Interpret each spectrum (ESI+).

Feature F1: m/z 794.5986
146.981 11 C2H5NaO4P+
184.072 100
185.077 12
186.077 14
267.268 7 C18H35O+
605.551 15
606.555 32
607.552 13
651.532 8
654.547 8 C42H72NO4+
655.566 8
735.521 20
792.586 9
794.595 8 C44H86NNaO7P+ (precursor)
Identity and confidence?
Tentative composition C44H86NNaO7P+. Likely class: Glycerophospholipids. RT 12.0 min.

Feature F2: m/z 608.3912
95.087 12
155.011 31
173.021 19 C3H10O6P+
184.073 14
325.211 10 C15H34O5P+
327.218 17 C18H31O5+
337.207 9
349.343 31 C24H45O+
350.339 8 C23H44NO+
396.742 9
423.384 100 C27H51O3+
424.387 33
425.390 12
436.379 21 C27H50NO3+
Which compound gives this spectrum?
Tentatively the lipid LPS 24:1 (C30H58NO9P, [M+H]+). RT 10.9 min.

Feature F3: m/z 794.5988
146.981 17 C2H5NaO4P+
184.072 100
185.078 21
186.076 16
265.252 11 C18H33O+
589.550 12
590.552 16 C38H72NO3+
605.545 35
606.548 60
607.557 21
655.566 15
734.527 9
735.525 18 C41H77NaO7P+
794.598 35 C44H86NNaO7P+ (precursor)
What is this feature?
Tentative composition C44H86NNaO7P+. RT 11.3 min.

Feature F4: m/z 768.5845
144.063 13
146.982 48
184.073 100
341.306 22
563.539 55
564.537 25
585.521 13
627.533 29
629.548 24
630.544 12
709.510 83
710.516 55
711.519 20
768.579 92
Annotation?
Neutral losses: C3H9N to 709.510. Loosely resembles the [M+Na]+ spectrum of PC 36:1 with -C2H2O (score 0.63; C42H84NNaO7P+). RT 10.9 min.

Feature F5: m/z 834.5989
146.981 26
184.072 100
649.514 17
650.527 17
650.581 17
651.529 29
651.587 22
652.535 18
653.549 22
774.579 23 C46H81NO6P+
775.525 14 C45H76O8P+
775.567 14 C46H80O7P+
777.545 31 C45H78O8P+
834.599 17 C48H85NO8P+ (precursor)
Best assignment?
Probably PC 40:6, C48H84NO8P, as [M+H]+. RT 11.0 min.

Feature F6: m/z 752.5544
135.119 17
146.985 24 C4H4O4P+
184.074 100
186.077 23
361.272 37 C23H37O3+
363.291 16
364.252 17
389.296 26
392.288 17
577.512 17
579.530 17 C37H71O4+
613.551 28
697.474 23
752.557 19 C43H79NO7P+ (precursor)
Best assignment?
Tentative composition C43H79NO7P+. RT 11.9 min.

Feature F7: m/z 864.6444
146.982 25
184.073 100
185.075 6
603.534 11 C39H71O4+
604.538 7 C35H75NO4P+
605.547 13 C39H73O4+
680.567 7
681.575 7
803.549 10
804.562 6
805.574 9 C47H82O8P+
861.607 7
862.622 9
864.638 19 C50H91NO8P+ (precursor)
Identity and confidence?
C50H91NO8P+; most likely C50H90NO8P as [M+H]+. No structure assigned. RT 12.1 min.

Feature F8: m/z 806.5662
146.981 73
184.073 100
603.531 15 C39H71O4+
605.549 15 C39H73O4+
623.501 8
624.499 8
625.516 27
626.521 7
627.529 26
747.486 12
749.503 27 C42H72NO8P+•
750.507 12
751.519 28 C42H74NO8P+•
806.567 13 C46H81NO8P+ (precursor)
What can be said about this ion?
Tentatively the lipid PC 38:6 (C46H80NO8P, [M+H]+). RT 12.0 min.

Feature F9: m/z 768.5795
146.982 26 C2H5NaO4P+
184.072 100
264.269 8 C18H34N+
341.307 8
342.309 7
563.535 18
585.517 9
627.531 18
628.536 8
629.549 10
707.494 10
709.513 42 C39H75NaO7P+
710.513 16 C38H74NNaO7P+
768.583 35 C42H84NNaO7P+ (precursor)
Annotation?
Tentative composition C42H84NNaO7P+. RT 11.9 min.

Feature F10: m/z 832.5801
146.981 67
184.072 100
627.526 17
649.515 28
650.582 35
651.528 30
651.583 20
652.596 16
653.543 14
773.500 20
774.510 12 C44H73NO8P+
774.570 24
775.522 21 C45H76O8P+
832.582 31 C48H83NO8P+ (precursor)
Which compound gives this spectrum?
Probably PC 40:7, C48H82NO8P, as [M+H]+. RT 11.6 min.

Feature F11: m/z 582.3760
98.981 10
107.086 7 C8H11+
124.121 7
155.011 30
173.020 15 C3H10O6P+
184.074 33
185.076 7
395.353 9 C25H47O3+
396.345 8 C24H46NO3+
397.366 100 C25H49O3+
398.369 36
408.340 7
410.359 15
478.327 7 C24H49NO6P+
Annotation?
Probably LPS 22:0, C28H56NO9P, as [M+H]+. RT 10.8 min.

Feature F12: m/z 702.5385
121.101 12 C9H13+
149.133 6 C11H17+
184.072 100
185.076 12
279.271 10
313.273 12 C19H37O3+
339.288 48 C21H39O3+
340.298 7 C24H38N+
341.296 6
390.278 6 C20H41NO4P+
561.517 6
563.540 17 C37H71O3+
603.541 6
622.012 7
Best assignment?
Tentative composition C39H77NO7P+. RT 10.7 min.

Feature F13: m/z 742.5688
124.999 6 C2H6O4P+
146.981 11
184.073 100
441.243 2
537.526 4
559.449 3
603.532 13 C39H71O4+
604.532 7 C38H70NO4+
605.546 14 C39H73O4+
681.485 5
683.493 8
684.497 6 C38H71NO7P+
740.550 3
742.563 7
What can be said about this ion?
C42H81NO7P+; most likely C42H80NO7P as [M+H]+. No structure assigned. Likely class: Glycerophospholipids. This scan alone may not settle the call. RT 11.5 min.

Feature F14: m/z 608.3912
104.106 29 C5H14NO+
105.110 8
125.002 12
155.010 9 C3H8O5P+
184.073 100
185.074 13
258.105 12
349.344 16 C24H45O+
423.381 53 C27H51O3+
424.378 8 C26H50NO3+
436.376 13 C27H50NO3+
478.311 8
588.438 8
606.444 30
What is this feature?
C30H59NO9P+; most likely C30H58NO9P as [M+H]+. No structure assigned. RT 11.0 min.

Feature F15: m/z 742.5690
124.998 3
146.982 7
184.073 100
185.077 3
308.289 3
339.302 3
601.519 3
603.532 22 C39H71O4+
604.540 5 C35H75NO4P+
605.543 23
683.495 7 C39H72O7P+
684.487 6
740.551 3
742.567 4 C42H81NO7P+ (precursor)
What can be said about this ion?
C42H81NO7P+; most likely C42H80NO7P as [M+H]+. No structure assigned. Likely class: Glycerophospholipids. This scan alone may not settle the call. RT 11.7 min.

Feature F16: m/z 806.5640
146.981 88
184.073 100
603.528 18
605.549 17 C39H73O4+
621.476 9
623.496 23
625.514 29
626.519 11
627.527 31
748.488 9 C42H71NO8P+
749.502 38 C42H72NO8P+•
750.510 13 C42H73NO8P+
751.518 36 C42H74NO8P+•
806.568 22 C46H81NO8P+ (precursor)
Which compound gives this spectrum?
Tentatively the lipid PC 38:6 (C46H80NO8P, [M+H]+). RT 11.5 min.

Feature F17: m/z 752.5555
146.982 59
163.149 22 C12H19+
184.072 100
185.077 28
361.276 76 C26H35N+•
362.272 30
363.284 27
387.294 23 C28H37N+•
392.290 48 C20H43NO4P+
551.512 38
577.513 69
578.525 37
613.552 23 C41H73O3+
697.458 27
Best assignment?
Tentative composition C43H79NO7P+. Likely class: Glycerophospholipids. RT 11.3 min.

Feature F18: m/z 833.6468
146.982 36 C2H5NaO4P+
184.072 100
649.518 11
650.580 17
650.588 17
651.531 35
652.596 10
653.548 13
773.506 13
774.572 22 C44H82NNaO6P+
775.576 15 C43H81N2NaO6P+
776.586 12 C44H84NNaO6P+
777.536 14
833.647 17 C47H91N2NaO6P+ (precursor)
Annotation?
Tentative composition C47H91N2NaO6P+. RT 11.9 min.

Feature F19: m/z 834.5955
146.981 34
184.073 100
577.509 10
631.564 12 C41H75O4+
649.516 13
651.537 28
652.595 15
653.546 14
774.575 21 C46H81NO6P+
775.513 17
775.569 10
777.543 15 C45H78O8P+
832.581 22
834.603 21 C48H85NO8P+ (precursor)
What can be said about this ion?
Tentatively the lipid PC 40:6 (C48H84NO8P, [M+H]+). RT 11.8 min.

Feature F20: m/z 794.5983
123.115 10
146.981 16 C2H5NaO4P+
184.073 100
352.284 11
605.552 25
606.546 49
607.557 20
608.562 11
655.560 14
656.558 9
735.530 15 C41H77NaO7P+
736.539 12
791.602 8
794.594 16 C44H86NNaO7P+ (precursor)
What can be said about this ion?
Tentative composition C44H86NNaO7P+. RT 11.0 min.

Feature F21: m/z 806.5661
146.982 45
184.073 100
185.075 7
603.532 6 C39H71O4+
605.549 11 C39H73O4+
623.500 8
625.515 16
626.516 6
627.529 18
747.490 6 C43H72O8P+
749.511 17 C43H74O8P+
750.508 6 C42H73NO8P+
751.521 20 C43H76O8P+
806.556 7
Identity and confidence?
C46H81NO8P+; most likely C46H80NO8P as [M+H]+. No structure assigned. RT 12.2 min.

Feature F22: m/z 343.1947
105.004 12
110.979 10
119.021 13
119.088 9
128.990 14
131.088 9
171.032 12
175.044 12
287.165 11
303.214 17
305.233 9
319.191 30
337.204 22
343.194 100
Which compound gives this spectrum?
No annotation. RT 10.9 min.

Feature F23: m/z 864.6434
146.981 33
184.073 100
185.074 8
603.532 25 C39H71O4+
604.540 8
605.549 20 C39H73O4+
606.560 9
679.552 7
679.589 9
680.555 10
805.556 12
860.608 8
862.633 14
864.634 18
Which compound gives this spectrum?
C50H91NO8P+; most likely C50H90NO8P as [M+H]+. No structure assigned. Likely class: Glycerophospholipids. RT 12.2 min.

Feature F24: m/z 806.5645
146.981 76
184.072 100
361.268 15
603.526 12
605.549 13 C39H73O4+
623.499 18
624.500 12 C40H66NO4+
625.516 39
626.525 13
627.527 25
747.490 15 C43H72O8P+
749.503 46 C42H72NO8P+•
751.520 23 C43H76O8P+
806.559 19 C46H81NO8P+ (precursor)
Annotation?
Tentatively the lipid PC 38:6 (C46H80NO8P, [M+H]+). RT 11.0 min.

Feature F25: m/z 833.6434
146.981 48 C2H5NaO4P+
184.072 100
185.077 20
649.518 15
650.516 16
650.587 21
651.529 28
773.502 16
774.576 21 C44H82NNaO6P+
775.520 16
775.569 15 C43H81N2NaO6P+
776.580 14 C43H82N2NaO6P+•
777.521 15
777.567 16
Identity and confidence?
Tentative composition C47H91N2NaO6P+. RT 11.9 min.

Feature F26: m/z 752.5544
146.980 40
184.072 100
361.271 37
362.279 24
363.288 34
389.306 24 C25H41O3+
393.295 23 C22H42NaO4+
570.522 28
577.515 50
578.526 65
608.557 25
611.540 26
613.552 33 C39H74NaO3+
697.470 29
Identity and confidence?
Tentative composition C41H80NNaO7P+. This ion alone may not settle the call. RT 11.1 min.

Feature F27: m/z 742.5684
146.980 11
184.073 100
185.075 3
264.266 3
537.524 6 C35H69O3+
538.523 3
602.517 3
603.530 15
604.533 6
605.550 13 C39H73O4+
682.478 3
683.503 10 C39H72O7P+
684.498 11 C38H71NO7P+
742.560 7
Which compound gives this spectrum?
C42H81NO7P+; most likely C42H80NO7P as [M+H]+. No structure assigned. RT 11.6 min.

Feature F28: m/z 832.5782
146.981 60
184.072 100
629.548 15 C41H73O4+
649.510 27
650.581 30
651.531 24
651.585 16
653.537 13
773.513 14 C45H74O8P+
774.570 31
775.528 24 C45H76O8P+
776.587 15
777.528 15 C44H76NO8P+•
832.579 42 C48H83NO8P+ (precursor)
Identity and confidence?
Tentatively the lipid PC 40:7 (C48H82NO8P, [M+H]+). RT 11.6 min.

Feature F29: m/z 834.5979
146.982 47
184.072 100
649.513 18
650.520 15
650.583 23
651.532 44
652.528 17
652.592 17
653.552 19
773.508 17
774.577 18 C46H81NO6P+
775.523 15 C45H76O8P+
775.576 19
834.595 28 C48H85NO8P+ (precursor)
What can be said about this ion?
Probably PC 40:6, C48H84NO8P, as [M+H]+. RT 11.0 min.

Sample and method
Organism or sample type: Mus musculus
MS platform: maXis
Study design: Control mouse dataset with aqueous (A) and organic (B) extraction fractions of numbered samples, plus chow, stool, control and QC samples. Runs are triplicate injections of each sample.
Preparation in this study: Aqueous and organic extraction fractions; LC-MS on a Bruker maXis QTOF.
Sample metadata: extract: aqueous
Title: Mouse dataset
Repository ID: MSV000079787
